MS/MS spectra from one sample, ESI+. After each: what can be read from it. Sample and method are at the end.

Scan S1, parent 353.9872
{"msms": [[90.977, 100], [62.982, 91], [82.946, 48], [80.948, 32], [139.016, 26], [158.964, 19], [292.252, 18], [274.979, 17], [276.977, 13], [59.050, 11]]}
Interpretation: Likely inorganic or metal-containing ion. Confidence 0.80. Retention 72.9 min.

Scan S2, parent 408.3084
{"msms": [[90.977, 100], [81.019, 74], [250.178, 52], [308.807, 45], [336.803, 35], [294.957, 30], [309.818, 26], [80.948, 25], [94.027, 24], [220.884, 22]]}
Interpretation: No confident match or formula. Retention 72.9 min.

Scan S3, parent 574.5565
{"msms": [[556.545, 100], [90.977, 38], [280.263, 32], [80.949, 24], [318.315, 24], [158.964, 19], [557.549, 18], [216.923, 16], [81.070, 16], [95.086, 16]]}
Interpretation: Ion formula probably C38H72NO2+. Retention 73.1 min.

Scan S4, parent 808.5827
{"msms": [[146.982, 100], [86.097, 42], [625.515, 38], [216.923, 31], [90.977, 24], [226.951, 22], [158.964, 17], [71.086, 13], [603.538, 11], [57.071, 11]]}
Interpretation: Likely formula C44H84NO8P ([M+Na]+, ion C44H84NNaO8P+). Class: Glycerophospholipids. Confidence 0.75. Retention 73.2 min.
Annotated peaks: 57.071 = C4H9+; 71.086 = C5H11+; 86.097 = C5H12N+; 146.982 = C2H5NaO4P+; 603.538 = C39H71O4+

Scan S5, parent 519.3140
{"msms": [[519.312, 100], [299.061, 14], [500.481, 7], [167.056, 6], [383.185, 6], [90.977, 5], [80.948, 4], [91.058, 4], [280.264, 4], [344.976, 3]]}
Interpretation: No annotation. Retention 72.8 min.

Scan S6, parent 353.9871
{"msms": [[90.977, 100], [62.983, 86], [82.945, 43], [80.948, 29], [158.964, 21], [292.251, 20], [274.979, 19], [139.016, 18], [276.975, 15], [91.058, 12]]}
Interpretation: Likely inorganic or metal-containing ion. Confidence 0.80. Retention 73.5 min.

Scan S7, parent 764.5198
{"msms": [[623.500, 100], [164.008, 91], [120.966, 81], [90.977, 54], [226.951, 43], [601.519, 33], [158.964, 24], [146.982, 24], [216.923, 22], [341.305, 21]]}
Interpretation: Ion formula probably C41H76NNaO8P+. Retention 73.0 min.

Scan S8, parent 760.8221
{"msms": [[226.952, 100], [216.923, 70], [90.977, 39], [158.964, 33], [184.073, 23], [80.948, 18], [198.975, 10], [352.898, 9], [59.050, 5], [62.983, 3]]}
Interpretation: Probably not a sample metabolite as such: salt cluster ion, C10H10O20ClNa12+. Confidence 0.74. Retention 73.2 min.

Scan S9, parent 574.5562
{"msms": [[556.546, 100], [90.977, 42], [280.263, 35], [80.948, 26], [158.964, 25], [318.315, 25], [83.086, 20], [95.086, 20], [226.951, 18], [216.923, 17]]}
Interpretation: Ion formula probably C38H72NO2+. Retention 73.5 min.

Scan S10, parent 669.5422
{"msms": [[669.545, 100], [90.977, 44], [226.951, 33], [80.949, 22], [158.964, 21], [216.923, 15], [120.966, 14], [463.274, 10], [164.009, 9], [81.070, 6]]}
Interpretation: Likely inorganic or metal-containing ion. Confidence 0.80. Retention 73.2 min.

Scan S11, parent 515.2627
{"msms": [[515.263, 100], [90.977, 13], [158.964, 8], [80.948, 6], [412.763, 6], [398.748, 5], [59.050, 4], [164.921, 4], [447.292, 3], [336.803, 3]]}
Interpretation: Low-mass fragments fit 59.050 C3H7O+. Retention 73.5 min.

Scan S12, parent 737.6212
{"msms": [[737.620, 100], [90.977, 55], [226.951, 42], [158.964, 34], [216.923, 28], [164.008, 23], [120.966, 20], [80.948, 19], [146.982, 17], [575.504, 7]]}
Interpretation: No confident match or formula. Retention 73.1 min.

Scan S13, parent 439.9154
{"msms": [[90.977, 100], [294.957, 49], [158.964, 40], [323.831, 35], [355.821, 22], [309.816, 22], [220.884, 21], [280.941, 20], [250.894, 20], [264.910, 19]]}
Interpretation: Likely inorganic or metal-containing ion. Confidence 0.80. Retention 72.9 min.

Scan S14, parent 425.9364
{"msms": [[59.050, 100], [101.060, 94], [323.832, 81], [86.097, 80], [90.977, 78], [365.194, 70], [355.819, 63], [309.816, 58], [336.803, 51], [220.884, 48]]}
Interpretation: Likely inorganic or metal-containing ion. Confidence 0.80. Retention 72.9 min.

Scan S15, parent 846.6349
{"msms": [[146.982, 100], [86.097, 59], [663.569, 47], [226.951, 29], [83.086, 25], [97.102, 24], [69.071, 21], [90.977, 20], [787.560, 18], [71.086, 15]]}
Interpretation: Ion formula probably C48H90NNaO7P+. The call may need more than this one scan. Confidence 0.73. Retention 73.0 min.
Annotated peaks: 69.071 = C5H9+; 71.086 = C5H11+; 83.086 = C6H11+; 86.097 = C5H12N+; 97.102 = C7H13+; 146.982 = C2H5NaO4P+

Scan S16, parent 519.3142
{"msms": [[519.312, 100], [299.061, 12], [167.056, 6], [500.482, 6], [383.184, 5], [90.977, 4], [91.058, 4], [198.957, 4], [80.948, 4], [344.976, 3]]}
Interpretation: Unknown. Retention 73.4 min.

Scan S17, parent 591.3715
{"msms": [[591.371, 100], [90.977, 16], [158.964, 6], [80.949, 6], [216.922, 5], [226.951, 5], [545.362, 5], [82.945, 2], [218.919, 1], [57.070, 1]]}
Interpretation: Low-mass fragments fit 57.070 C4H9+. Retention 73.4 min.

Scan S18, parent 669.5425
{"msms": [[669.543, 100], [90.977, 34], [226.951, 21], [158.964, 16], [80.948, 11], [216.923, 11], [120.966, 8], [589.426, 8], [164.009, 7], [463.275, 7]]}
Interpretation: Likely inorganic or metal-containing ion. Confidence 0.80. Retention 72.9 min.

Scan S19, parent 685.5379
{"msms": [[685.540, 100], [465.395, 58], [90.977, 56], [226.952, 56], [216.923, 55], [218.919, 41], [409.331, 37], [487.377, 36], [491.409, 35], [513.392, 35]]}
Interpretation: Ion formula probably C41H74NaO6+. Retention 73.4 min.
Annotated peaks: 409.331 = C23H46NaO4+; 465.395 = C29H53O4+; 487.377 = C29H52NaO4+; 491.409 = C29H56NaO4+; 513.392 = C31H54NaO4+; 685.540 = C41H74NaO6+ precursor

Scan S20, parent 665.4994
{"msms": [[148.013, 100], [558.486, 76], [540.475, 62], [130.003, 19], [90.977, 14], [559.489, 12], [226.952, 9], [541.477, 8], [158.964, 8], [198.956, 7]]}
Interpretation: Likely formula C36H71N2O5P ([M+Na]+, ion C36H71N2NaO5P+). This ion alone may not settle the call. Confidence 0.71. Retention 73.0 min.
Annotated peaks: 148.013 = C2H8NNaO3P+; 540.475 = C34H63NNaO2+

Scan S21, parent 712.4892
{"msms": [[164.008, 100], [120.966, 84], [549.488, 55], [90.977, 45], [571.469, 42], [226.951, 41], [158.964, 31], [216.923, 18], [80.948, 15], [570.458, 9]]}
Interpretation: Likely formula C37H72NO8P ([M+Na]+, ion C37H72NNaO8P+). Much of the strong signal is not assigned to this ion. Retention 72.8 min.

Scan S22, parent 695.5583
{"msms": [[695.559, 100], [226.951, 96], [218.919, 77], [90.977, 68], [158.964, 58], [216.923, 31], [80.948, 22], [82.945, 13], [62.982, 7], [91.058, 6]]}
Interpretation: Likely inorganic or metal-containing ion. Confidence 0.80. Retention 73.0 min.

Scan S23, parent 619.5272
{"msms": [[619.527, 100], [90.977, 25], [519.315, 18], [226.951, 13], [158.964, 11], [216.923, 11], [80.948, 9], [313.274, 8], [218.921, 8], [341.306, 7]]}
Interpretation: Likely inorganic or metal-containing ion. Confidence 0.80. Retention 73.2 min.

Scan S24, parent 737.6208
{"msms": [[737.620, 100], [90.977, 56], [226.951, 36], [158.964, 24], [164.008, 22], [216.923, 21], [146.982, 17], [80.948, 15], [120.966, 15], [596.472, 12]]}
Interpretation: No confident match or formula. Retention 73.5 min.

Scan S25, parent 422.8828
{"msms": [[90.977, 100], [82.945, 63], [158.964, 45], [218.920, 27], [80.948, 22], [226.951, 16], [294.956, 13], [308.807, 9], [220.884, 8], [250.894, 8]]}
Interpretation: Likely inorganic or metal-containing ion. Confidence 0.80. Retention 73.3 min.

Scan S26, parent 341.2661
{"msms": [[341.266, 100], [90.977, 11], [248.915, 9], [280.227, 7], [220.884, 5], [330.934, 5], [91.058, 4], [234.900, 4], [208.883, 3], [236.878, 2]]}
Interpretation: Unassigned. Retention 73.3 min.

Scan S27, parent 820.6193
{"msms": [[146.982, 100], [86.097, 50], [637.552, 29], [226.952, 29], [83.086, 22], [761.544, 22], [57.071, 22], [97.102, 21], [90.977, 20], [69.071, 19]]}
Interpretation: A weak lead: PC O-38:3, C46H88NO7P, [M+Na]+. Confidence 0.55. Retention 73.3 min.
Annotated peaks: 57.071 = C4H9+; 69.071 = C5H9+; 83.086 = C6H11+; 86.097 = C5H12N+; 97.102 = C7H13+; 146.982 = C2H5NaO4P+

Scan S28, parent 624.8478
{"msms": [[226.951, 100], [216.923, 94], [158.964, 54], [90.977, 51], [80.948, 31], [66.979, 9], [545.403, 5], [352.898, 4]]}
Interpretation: Likely inorganic or metal-containing ion. Confidence 0.80. Retention 73.0 min.

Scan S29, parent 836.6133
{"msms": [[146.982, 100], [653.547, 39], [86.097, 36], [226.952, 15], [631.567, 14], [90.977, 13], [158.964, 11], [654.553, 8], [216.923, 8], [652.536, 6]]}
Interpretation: Likely formula C46H88NO8P ([M+Na]+, ion C46H88NNaO8P+). Class: Glycerophospholipids. Confidence 0.88. Retention 73.2 min.
Annotated peaks: 86.097 = C5H12N+; 146.982 = C2H5NaO4P+

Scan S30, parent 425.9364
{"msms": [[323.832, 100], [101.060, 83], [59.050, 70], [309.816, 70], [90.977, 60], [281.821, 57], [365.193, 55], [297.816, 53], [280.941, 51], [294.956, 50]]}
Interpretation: Likely inorganic or metal-containing ion. Confidence 0.80. Retention 73.5 min.

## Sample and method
Sample origin: Bathymodiolus gladius
MS platform: Q Exactive
Study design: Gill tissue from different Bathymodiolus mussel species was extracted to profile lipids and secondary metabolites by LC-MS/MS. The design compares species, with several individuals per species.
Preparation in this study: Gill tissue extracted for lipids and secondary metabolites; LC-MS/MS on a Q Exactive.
Sample: material: gill tissue
Project: Bathymodiolus comp
